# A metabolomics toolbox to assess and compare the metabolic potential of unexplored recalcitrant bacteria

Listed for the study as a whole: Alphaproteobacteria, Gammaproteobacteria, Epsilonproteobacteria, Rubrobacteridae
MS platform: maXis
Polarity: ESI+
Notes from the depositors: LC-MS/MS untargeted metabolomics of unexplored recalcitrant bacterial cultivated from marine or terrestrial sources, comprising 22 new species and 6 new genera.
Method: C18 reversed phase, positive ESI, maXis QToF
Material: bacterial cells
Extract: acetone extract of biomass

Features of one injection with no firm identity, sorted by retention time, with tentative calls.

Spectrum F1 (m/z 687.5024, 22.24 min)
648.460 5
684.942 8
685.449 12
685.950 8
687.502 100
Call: Reads as inorganic or metal-containing ion. This scan alone may not settle the call.

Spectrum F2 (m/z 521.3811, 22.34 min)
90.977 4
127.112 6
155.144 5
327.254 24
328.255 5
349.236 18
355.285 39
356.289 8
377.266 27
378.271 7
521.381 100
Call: Best ion formula, uncertain: C29H54NaO6+.
Peak assignments: m/z 521.381 precursor | m/z 377.266 C21H38NaO4+ | m/z 355.285 C21H39O4+ | m/z 349.236 C19H34NaO4+ | m/z 327.254 C19H35O4+ | m/z 155.144 C10H19O+ | m/z 127.112 C8H15O+

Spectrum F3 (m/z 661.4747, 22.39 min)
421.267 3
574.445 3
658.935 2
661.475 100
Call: C36H66N2NaO7+; most likely C36H66N2O7 as [M+Na]+. No structure assigned.
Peak assignments: m/z 661.475 precursor | m/z 421.267 C21H38N2NaO5+
Ranked candidates for C36H66N2O7 [M+Na]+: CC(C)CCCCCCCC=CCCC(=O)OC(CCCCCCCCCCC(C)C)CC(=O)NCC(=O)NC(CO)C(=O)O (0.46) | not listed (0.54)

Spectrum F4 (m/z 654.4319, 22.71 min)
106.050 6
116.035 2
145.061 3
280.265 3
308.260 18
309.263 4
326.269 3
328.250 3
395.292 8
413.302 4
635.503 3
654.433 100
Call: Fragments with one fitting formula: 145.061 C5H9N2O3+, 116.035 C4H6NO3+, 106.050 C3H8NO3+.

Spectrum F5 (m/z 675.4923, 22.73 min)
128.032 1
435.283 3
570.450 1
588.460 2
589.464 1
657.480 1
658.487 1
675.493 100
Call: Tentatively CC(C)CCCCCCCC=CCCC(=O)OC(CCCCCCCCCCCC(C)C)CC(=O)NCC(=O)NC(CO)C(=O)O or a related isomer (C37H68N2O7, [M+Na]+). Class: Carboxylic acids and derivatives.
Peak assignments: m/z 675.493 precursor | m/z 658.487 C37H67N2NaO6+• | m/z 657.480 C37H66N2NaO6+ | m/z 128.032 C3H7NNaO3+
Ranked candidates for C37H68N2O7 [M+Na]+: CC(C)CCCCCCCC=CCCC(=O)OC(CCCCCCCCCCCC(C)C)CC(=O)NCC(=O)NC(CO)C(=O)O (0.38) | CCCCCC=CCCCCCCCC(=O)OC(CCCCCCCC)CCCCCCCC(=O)NCC(=O)NC(CO)C(=O)O (0.13) | CCCCCC=CCCCCCCCC(=O)OC(CCCCCCC)CCCCCCCCC(=O)NCC(=O)NC(CO)C(=O)O (in silico) (0.03) | not listed (0.46)

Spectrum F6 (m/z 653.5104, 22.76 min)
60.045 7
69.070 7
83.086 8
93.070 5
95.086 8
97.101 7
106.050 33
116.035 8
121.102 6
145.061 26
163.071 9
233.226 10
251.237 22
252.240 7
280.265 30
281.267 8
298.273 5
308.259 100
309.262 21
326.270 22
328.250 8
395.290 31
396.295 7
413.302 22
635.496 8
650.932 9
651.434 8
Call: C37H69N2O7+; most likely C37H68N2O7 as [M+H]+. No structure assigned. Class: Carboxylic acids and derivatives.
Peak assignments: m/z 635.496 C37H67N2O6+ | m/z 413.302 C22H41N2O5+ | m/z 395.290 C22H39N2O4+ | m/z 328.250 C18H34NO4+ | m/z 326.270 C19H36NO3+ | m/z 308.259 C19H34NO2+ | m/z 298.273 C18H36NO2+ | m/z 280.265 C18H34NO+ | m/z 251.237 C17H31O+ | m/z 233.226 C17H29+ | m/z 163.071 C5H11N2O4+ | m/z 145.061 C5H9N2O3+ | m/z 121.102 C9H13+ | m/z 116.035 C4H6NO3+ | m/z 106.050 C3H8NO3+ | m/z 97.101 C7H13+ | m/z 95.086 C7H11+ | m/z 93.070 C7H9+ | m/z 83.086 C6H11+ | m/z 69.070 C5H9+ | m/z 60.045 C2H6NO+
Ranked candidates for C37H68N2O7 [M+H]+: CC(C)CCCCCCCC=CCCC(=O)OC(CCCCCCCCCCCC(C)C)CC(=O)NCC(=O)NC(CO)C(=O)O (0.19) | CCCCCC=CCCCCCCCC(=O)OC(CCCCCCCC)CCCCCCCC(=O)NCC(=O)NC(CO)C(=O)O (0.14) | CCC(C)CCCCCCCCCCC(CC(=O)NCC(=O)NC(CO)C(=O)O)OC(=O)CCC=CCCCCCCCC(C)C (in silico) (0.03) | not listed (0.64)

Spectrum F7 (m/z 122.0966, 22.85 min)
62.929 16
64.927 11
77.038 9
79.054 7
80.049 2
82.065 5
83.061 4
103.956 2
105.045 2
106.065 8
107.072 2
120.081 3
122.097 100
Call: C8H12N+; most likely C8H11N as [M+H]+. No structure assigned.

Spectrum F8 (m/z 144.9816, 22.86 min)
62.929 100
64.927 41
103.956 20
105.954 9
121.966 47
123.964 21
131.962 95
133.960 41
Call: Reads as inorganic or metal-containing ion.

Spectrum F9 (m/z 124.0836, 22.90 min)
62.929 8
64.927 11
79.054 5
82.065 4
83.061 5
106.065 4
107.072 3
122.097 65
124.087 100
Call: Not annotated.

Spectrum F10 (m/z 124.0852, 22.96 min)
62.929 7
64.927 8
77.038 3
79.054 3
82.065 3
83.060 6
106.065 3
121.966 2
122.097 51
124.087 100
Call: Fragments with one fitting formula: 83.060 C4H7N2+, 82.065 C5H8N+, 79.054 C6H7+, 77.038 C6H5+.

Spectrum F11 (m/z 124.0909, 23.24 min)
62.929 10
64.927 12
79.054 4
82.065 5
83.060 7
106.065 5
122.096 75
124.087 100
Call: No confident match or formula.

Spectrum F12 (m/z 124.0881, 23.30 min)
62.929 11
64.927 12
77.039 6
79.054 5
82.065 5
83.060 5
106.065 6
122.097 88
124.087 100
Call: Fragments with one fitting formula: 83.060 C4H7N2+, 82.065 C5H8N+, 79.054 C6H7+, 77.039 C6H5+.

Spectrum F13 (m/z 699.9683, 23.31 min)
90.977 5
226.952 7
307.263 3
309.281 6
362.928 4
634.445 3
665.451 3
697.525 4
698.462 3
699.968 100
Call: Reads as inorganic or metal-containing ion. This scan alone may not settle the call.

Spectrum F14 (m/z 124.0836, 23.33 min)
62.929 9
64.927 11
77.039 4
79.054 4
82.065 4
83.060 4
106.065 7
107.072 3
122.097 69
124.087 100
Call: Unassigned.

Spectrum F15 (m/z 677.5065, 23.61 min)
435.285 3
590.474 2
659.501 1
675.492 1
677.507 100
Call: Tentatively CC(C)CCCCCCCCCCCC(=O)OC(CCCCCCCCCCCC(C)C)CC(=O)NCC(=O)NC(CO)C(=O)O or a related isomer (C37H70N2O7, [M+Na]+). This scan alone may not settle the call.
Peak assignments: m/z 677.507 precursor | m/z 659.501 C37H68N2NaO6+ | m/z 590.474 C34H65NNaO5+ | m/z 435.285 C22H40N2NaO5+
Ranked candidates for C37H70N2O7 [M+Na]+: CC(C)CCCCCCCCCCCC(=O)OC(CCCCCCCCCCCC(C)C)CC(=O)NCC(=O)NC(CO)C(=O)O (0.56) | not listed (0.44)
